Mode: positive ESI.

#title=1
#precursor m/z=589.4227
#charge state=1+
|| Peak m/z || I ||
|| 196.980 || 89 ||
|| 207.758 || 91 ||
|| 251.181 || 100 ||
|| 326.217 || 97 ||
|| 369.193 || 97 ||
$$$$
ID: Best ion formula, uncertain: C32H62O7P+. A better scan would help confirm this. tR 1113 s.

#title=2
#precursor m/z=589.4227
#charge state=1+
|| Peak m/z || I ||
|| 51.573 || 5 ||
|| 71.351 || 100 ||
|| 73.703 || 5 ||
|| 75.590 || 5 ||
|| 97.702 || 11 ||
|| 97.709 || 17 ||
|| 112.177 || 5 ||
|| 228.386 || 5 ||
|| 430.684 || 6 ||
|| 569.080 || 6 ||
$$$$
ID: Best ion formula, uncertain: C32H62O7P+. A better scan would help confirm this. Some main peaks are unassigned, so the spectrum may be mixed. tR 1136 s.

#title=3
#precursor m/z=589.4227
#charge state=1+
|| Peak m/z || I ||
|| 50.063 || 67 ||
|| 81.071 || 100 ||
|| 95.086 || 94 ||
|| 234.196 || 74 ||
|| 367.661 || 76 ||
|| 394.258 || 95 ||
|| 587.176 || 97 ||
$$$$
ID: Best ion formula, uncertain: C32H62O7P+. A better scan would help confirm this. tR 1137 s.

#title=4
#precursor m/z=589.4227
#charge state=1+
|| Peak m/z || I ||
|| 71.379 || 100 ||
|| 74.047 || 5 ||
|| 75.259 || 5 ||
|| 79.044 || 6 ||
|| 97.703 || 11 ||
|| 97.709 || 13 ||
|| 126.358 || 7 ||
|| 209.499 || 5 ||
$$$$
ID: Best ion formula, uncertain: C32H62O7P+. A better scan would help confirm this. Some main peaks are unassigned, so the spectrum may be mixed. tR 1145 s.

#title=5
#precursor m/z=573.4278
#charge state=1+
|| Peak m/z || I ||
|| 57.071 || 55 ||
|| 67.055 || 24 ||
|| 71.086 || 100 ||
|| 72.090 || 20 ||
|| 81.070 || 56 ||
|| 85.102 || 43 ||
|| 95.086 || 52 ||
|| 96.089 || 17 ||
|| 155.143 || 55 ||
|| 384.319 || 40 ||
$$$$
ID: By mass alone: 95.086 C7H11+, 85.102 C6H13+, 81.070 C6H9+, 71.086 C5H11+. Formula: undetermined. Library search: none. tR 1151 s.

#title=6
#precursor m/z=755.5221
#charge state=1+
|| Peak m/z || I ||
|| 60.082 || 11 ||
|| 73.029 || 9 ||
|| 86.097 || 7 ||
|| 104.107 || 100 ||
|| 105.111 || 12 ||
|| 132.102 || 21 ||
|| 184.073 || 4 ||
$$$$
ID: By mass alone: 104.107 C5H14NO+, 86.097 C5H12N+, 73.029 C3H5O2+. Possible markers: 104.107 (choline). Formula: undetermined. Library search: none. tR 1162 s.

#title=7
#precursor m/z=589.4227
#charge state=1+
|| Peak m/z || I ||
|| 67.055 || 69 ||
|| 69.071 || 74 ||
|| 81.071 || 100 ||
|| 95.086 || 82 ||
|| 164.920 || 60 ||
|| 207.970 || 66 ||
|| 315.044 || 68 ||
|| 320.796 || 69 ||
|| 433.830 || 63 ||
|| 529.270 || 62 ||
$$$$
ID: Best ion formula, uncertain: C32H62O7P+. A better scan would help confirm this. tR 1178 s.

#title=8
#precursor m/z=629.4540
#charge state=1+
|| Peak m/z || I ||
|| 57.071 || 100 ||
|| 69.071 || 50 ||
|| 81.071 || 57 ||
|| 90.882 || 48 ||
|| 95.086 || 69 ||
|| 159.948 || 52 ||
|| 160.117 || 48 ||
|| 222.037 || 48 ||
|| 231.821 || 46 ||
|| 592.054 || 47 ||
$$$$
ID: Best ion formula, uncertain: C37H66KO5+. tR 1179 s.
Fragment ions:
- 57.071 = C4H9+
- 69.071 = C5H9+
- 81.071 = C6H9+
- 95.086 = C7H11+

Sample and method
Organism or sample type: Homo sapiens
MS platform: Q Exactive Plus
Study design: Blood plasma lipid extracts from lean non-diabetic, obese non-diabetic and obese type 2 diabetic individuals were profiled to identify and quantify oxidized complex lipids (epilipidome). The design compares three phenotype groups with about 50 individuals each.
Extract: MTBE/methanol
Material: blood plasma
Project: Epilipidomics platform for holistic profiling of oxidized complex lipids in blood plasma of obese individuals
